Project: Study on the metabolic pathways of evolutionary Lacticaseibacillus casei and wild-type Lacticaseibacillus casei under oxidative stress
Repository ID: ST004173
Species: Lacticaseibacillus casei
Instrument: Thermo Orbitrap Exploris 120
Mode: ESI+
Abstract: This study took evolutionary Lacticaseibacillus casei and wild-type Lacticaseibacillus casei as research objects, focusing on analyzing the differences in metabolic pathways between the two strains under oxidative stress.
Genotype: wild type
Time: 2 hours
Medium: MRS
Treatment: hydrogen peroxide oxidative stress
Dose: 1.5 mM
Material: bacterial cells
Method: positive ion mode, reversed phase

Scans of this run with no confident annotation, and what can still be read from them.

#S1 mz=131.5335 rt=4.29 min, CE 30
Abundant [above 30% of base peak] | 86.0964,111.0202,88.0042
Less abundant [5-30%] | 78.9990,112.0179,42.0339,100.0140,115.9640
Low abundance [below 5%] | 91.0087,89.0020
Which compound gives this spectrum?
No formula scored well. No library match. The spectrum may be mixed.

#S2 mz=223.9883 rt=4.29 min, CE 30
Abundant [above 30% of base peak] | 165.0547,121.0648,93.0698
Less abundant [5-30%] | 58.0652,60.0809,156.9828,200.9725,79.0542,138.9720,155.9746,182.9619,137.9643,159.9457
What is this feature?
No formula scored well. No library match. The spectrum may be mixed.

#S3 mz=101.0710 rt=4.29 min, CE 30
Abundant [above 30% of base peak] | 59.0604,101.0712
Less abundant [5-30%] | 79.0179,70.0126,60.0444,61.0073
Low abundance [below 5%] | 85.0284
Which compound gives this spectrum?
Mass differences fit C2H2O to 59.0604. Small ions: 60.0444 C2H6NO+, 59.0604 C2H7N2+. Ranked ion formulas (unconfirmed): C4H9N2O+ (score 0.41, explains 50%). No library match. The spectrum may be mixed.

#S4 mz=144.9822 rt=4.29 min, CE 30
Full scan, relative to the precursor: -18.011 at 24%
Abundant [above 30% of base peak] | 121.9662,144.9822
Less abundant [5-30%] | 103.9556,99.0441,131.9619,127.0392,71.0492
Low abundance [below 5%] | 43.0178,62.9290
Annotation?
Likely inorganic or metal-containing ion. Confidence 0.80.

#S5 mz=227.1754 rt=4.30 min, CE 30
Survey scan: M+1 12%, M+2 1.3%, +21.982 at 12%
Abundant [above 30% of base peak] | 100.1120 [C6H14N+],227.1755 [precursor]
Less abundant [5-30%] | 209.1647 [C12H21N2O+ (loss of H2O)]
Low abundance [below 5%] | 86.0964 [C5H12N+]
Identity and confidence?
Tentatively 1,8-diazacyclotetradecane-2,7-dione, O=C1CCCCC(=O)NCCCCCCN1 (C12H22N2O2, [M+H]+). Confidence 0.53.
Chance of each structure for C12H22N2O2 [M+H]+: 1,8-diazacyclotetradecane-2,7-dione, O=C1CCCCC(=O)NCCCCCCN1: 0.53; other: 0.47

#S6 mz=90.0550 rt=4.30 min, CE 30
Abundant [above 30% of base peak] | 44.0495 [C2H6N+ (loss of CH2O2)],90.0550 [precursor]
Low abundance [below 5%] | 72.0808
Identity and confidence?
Tentatively Alanine, CC(N)C(=O)O (C3H7NO2, [M+H]+). Confidence 0.51. The spectrum may be mixed.
Chance of each structure for C3H7NO2 [M+H]+: Alanine, CC(N)C(=O)O: 0.51; Sarcosine, CNCC(=O)O: 0.13; other: 0.36

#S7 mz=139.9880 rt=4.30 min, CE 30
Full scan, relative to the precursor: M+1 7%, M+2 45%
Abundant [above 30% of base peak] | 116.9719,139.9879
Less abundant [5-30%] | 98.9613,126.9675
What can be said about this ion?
Likely inorganic or metal-containing ion. Confidence 0.80.

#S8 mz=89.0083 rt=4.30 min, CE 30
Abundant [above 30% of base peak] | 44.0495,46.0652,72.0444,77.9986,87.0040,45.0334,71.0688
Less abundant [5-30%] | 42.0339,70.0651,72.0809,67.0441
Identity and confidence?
No formula scored well. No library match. The spectrum may be mixed.

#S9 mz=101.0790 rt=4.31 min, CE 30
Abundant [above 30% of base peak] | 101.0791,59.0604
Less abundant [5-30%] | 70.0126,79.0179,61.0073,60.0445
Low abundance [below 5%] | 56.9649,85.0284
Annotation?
No formula scored well. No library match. The spectrum may be mixed.

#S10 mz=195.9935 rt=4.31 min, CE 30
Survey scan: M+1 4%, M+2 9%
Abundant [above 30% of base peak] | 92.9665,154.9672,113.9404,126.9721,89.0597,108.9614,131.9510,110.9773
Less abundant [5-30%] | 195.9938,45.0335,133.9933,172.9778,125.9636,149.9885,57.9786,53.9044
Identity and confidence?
Likely inorganic or metal-containing ion. Confidence 0.80.

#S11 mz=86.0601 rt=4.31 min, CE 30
Abundant [above 30% of base peak] | 86.0601 [precursor]
Less abundant [5-30%] | 69.0700,44.0495 [C2H6N+ (loss of C2H2O)]
Low abundance [below 5%] | 69.0335 [C4H5O+ (loss of NH3)],58.0653 [C3H8N+ (loss of CO)],41.0386 [C3H5+ (loss of CH3NO)],46.0288 [CH4NO+ (loss of C3H4)]
Which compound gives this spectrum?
Likely formula C4H7NO ([M+H]+, ion C4H8NO+). Confidence 0.98. The spectrum may be mixed.

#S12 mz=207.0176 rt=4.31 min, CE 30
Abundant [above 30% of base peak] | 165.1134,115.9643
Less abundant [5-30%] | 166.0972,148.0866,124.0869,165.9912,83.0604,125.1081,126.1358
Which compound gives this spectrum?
Small ions: 83.0604 C4H7N2+. No formula scored well. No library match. The spectrum may be mixed.

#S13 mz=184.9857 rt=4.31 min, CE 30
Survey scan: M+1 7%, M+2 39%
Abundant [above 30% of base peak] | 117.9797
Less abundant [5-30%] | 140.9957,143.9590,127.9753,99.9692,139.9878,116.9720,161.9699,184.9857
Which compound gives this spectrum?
Likely inorganic or metal-containing ion. Confidence 0.80.

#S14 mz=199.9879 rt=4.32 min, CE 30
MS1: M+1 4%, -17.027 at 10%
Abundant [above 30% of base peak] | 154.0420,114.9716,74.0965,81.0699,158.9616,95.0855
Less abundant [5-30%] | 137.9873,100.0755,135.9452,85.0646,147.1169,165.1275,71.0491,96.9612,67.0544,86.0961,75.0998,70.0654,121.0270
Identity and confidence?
No formula scored well. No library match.

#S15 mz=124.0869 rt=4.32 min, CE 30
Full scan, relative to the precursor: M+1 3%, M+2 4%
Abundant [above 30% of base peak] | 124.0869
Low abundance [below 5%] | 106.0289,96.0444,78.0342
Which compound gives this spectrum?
Ion formula probably C6H10N3+. A better scan would help confirm this.

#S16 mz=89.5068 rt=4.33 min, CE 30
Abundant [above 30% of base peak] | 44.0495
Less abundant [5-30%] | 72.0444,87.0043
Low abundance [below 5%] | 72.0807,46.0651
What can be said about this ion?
No formula scored well. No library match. The spectrum may be mixed.

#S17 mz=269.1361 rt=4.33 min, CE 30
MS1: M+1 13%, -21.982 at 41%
Abundant [above 30% of base peak] | 269.1360 [precursor]
Low abundance [below 5%] | 251.1260 [C12H20NaO4+ (loss of H2O)],57.0697 [C4H9+],135.1411,102.0867,75.8947
What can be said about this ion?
Ion formula probably C12H22NaO5+. Confidence 0.68.

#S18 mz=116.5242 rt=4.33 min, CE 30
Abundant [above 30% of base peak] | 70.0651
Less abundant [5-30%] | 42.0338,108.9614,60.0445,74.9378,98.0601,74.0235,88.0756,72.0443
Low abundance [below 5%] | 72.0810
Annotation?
No formula scored well. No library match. The spectrum may be mixed.

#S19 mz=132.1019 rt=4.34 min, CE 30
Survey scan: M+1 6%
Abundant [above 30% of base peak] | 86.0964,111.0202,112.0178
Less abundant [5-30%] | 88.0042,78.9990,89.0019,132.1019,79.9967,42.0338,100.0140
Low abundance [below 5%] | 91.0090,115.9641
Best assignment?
Composition C6H14NO2+; not identified further. A better scan would help confirm this. Much of the strong signal is not assigned to this ion.
